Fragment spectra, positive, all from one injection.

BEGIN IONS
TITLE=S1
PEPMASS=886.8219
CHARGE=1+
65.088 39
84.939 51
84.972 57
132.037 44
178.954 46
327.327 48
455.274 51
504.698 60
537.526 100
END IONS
Tentative composition C57H108NO5+.

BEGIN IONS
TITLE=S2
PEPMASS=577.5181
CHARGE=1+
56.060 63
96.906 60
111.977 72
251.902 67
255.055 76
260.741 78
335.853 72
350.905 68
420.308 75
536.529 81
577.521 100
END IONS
Likely inorganic or metal-containing ion. Estimated probability 0.65.

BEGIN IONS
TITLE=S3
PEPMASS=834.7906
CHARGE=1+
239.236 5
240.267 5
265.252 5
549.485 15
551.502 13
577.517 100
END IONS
Tentative composition C53H104NO5+.
Assigned peaks: 239.236 C16H31O+ | 240.267 C16H34N+ | 265.252 C18H33O+ | 549.485 C35H65O4+ | 551.502 C35H67O4+ | 577.517 C37H69O4+

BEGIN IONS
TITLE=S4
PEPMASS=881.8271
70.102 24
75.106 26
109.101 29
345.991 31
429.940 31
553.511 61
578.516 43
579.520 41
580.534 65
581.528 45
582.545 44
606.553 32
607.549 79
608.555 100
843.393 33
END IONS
Tentative composition C54H109N2O6+. Another ion of the same compound would help confirm this.

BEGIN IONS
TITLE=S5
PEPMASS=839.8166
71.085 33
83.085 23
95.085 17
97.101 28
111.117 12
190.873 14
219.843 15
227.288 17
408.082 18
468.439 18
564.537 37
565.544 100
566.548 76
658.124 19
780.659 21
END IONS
Tentative composition C52H107N2O5+. Another ion of the same compound would help confirm this.

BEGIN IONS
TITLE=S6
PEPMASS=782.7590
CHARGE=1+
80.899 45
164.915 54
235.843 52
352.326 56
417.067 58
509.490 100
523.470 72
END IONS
Tentative composition C49H100NO5+.

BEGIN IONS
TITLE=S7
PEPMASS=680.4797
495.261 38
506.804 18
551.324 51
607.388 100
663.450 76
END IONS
Tentative composition C42H67NO4P+. Likely class: Organic phosphoric acids and derivatives. Estimated probability 0.65.
Assigned peaks: 551.324 C34H48O4P+ | 607.388 C38H56O4P+ (loss of C4H11N) | 663.450 C42H64O4P+ (loss of NH3)
Structure candidates for C42H63O4P [M+NH4]+, most likely first: 30% Tris(2,4-di-tert-butylphenyl)phosphate, CC(C)(C)c1ccc(OP(=O)(Oc2ccc(C(C)(C)C)cc2C(C)(C)C)Oc2ccc(C(C)(C)C)cc2C(C)(C)C)c(C(C)(C)C)c1 | 70% other

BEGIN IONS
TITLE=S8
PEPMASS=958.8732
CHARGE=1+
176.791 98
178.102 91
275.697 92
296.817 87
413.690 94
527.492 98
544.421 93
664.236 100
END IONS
Tentative composition C61H114NO6+. The selected precursor is its M+2 isotope peak.

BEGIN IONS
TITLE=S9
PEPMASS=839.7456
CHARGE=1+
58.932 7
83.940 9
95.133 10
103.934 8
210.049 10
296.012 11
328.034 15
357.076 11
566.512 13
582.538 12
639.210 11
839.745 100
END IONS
The ion is C53H100NaO5+. Another ion of the same compound would help confirm this.

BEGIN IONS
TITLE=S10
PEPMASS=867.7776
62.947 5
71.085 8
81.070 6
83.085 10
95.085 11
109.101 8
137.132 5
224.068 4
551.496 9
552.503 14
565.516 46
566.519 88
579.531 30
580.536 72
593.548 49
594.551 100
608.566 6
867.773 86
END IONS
The ion is C55H104NaO5+. Another ion of the same compound would help confirm this.

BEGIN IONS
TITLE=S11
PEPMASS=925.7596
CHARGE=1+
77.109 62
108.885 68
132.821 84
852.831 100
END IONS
Tentative composition C57H106KO6+. Another ion of the same compound would help confirm this. Some main peaks are unassigned, so the spectrum may be mixed.

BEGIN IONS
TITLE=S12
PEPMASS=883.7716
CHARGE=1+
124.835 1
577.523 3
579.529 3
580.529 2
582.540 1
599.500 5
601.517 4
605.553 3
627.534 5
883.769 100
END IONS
The ion is C55H104NaO6+. Another ion of the same compound would help confirm this.

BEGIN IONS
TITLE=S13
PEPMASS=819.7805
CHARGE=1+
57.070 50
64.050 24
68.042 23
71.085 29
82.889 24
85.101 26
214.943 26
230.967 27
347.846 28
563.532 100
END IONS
Tentative composition C53H103O5+. Some main peaks are unassigned, so the spectrum may be mixed.

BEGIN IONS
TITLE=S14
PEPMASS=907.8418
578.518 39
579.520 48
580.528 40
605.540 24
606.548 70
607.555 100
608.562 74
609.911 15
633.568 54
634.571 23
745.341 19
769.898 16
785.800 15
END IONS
Tentative composition C56H111N2O6+. Another ion of the same compound would help confirm this.

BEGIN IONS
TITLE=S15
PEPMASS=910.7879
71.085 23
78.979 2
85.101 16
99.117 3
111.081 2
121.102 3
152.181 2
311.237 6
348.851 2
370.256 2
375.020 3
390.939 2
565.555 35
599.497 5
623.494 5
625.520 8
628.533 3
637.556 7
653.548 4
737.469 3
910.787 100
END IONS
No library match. Formula: undetermined.

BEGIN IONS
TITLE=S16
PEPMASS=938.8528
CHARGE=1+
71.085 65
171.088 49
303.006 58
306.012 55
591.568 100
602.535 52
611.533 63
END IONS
Tentative composition C61H112NO5+.

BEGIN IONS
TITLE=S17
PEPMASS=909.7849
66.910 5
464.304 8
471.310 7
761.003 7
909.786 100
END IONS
Tentative composition C57H106NaO6+. Another ion of the same compound would help confirm this.

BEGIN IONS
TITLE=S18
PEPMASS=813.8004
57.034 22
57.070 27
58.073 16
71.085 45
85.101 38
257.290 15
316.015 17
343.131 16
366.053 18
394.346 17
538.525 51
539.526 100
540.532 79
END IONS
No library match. Formula: undetermined.

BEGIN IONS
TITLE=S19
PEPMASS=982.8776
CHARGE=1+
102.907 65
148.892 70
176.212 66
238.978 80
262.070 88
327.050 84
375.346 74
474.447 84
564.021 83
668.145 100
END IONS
Tentative composition C63H116NO6+. Some main peaks are unassigned, so the spectrum may be mixed.

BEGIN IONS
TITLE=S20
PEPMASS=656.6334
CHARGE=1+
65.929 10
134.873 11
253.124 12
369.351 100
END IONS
Likely CCCCCCCCCCCCCCCCC(=O)OC1CCC2(C)C(=CCC3C2CCC2(C)C(C(C)CCCC(C)C)CCC32)C1 or a close isomer (C44H78O2, [M+NH4]+). Likely class: Steroids and steroid derivatives. Estimated probability 0.81.
Assigned peaks: 369.351 C27H45+
Structure candidates for C44H78O2 [M+NH4]+, most likely first: 48% CCCCCCCCCCCCCCCCC(=O)OC1CCC2(C)C(=CCC3C2CCC2(C)C(C(C)CCCC(C)C)CCC32)C1 | 52% other

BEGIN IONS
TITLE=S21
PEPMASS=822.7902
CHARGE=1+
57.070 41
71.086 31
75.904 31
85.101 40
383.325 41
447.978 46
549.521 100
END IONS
Likely formula C52H100O5 ([M+NH4]+, ion C52H104NO5+). Estimated probability 0.78.
Assigned peaks: 57.070 C4H9+ | 71.086 C5H11+ | 85.101 C6H13+ | 549.521 C36H69O3+
Structure candidates, most likely first: 14% CCCCCCCCC(CCCCCC)C(=O)OCCCCCCCCCN(CCO)CCCCCCCCCOC(=O)C(CCCCCC)CCCCCCCC as [M+H]+ | 5% CCCCCCCCC(CCCCCC)C(=O)OCCCCCCC(CCCCCCOC(=O)C(CCCCCC)CCCCCCCC)CCCCCC(C)=O as [M+NH4]+ | 3% CCCCCCCCC(CCCCCC)COC(=O)CCCCCCCN(CCCCO)CCCCCCCC(=O)OCC(CCCCCC)CCCCCCCC as [M+H]+ | 78% other

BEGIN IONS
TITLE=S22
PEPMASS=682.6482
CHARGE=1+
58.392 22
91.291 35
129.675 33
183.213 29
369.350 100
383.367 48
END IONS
Likely SE 28:1/18:1, CCCCCCCCC=CCCCCCCCC(=O)OC1CCC2(C)C(=CCC3C2CCC2(C)C(C(C)CCC(C)C(C)C)CCC32)C1 or a close isomer (C46H80O2, [M+NH4]+). Likely class: Steroids and steroid derivatives. Estimated probability 0.75.
Assigned peaks: 369.350 C27H45+ | 383.367 C28H47+
Structure candidates for C46H80O2 [M+NH4]+, most likely first: 22% SE 28:1/18:1, CCCCCCCCC=CCCCCCCCC(=O)OC1CCC2(C)C(=CCC3C2CCC2(C)C(C(C)CCC(C)C(C)C)CCC32)C1 | 4% CCCCCCCCCC=CCCCCCC(=O)OC1CCC2(C)C(=CCC3C2CCC2(C)C(C(C)CCC(CC)C(C)C)CCC32)C1 | 74% other

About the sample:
Sample origin: Homo sapiens
Mass spectrometer: Thermo Q Exactive Orbitrap
Run details: material: prostate cancer cells; genotype: THEM6 overexpression; strain: CWR22res; extract: butanol-methanol 1:1; chromatography: Reversed phase; Acquity CSH C18 (100 x 2.1mm, 1.7um); condition: CWR22res_T6_OE
Title: THEM6-mediated lipid remodelling sustains stress resistance in cancer (Part 3)
Repository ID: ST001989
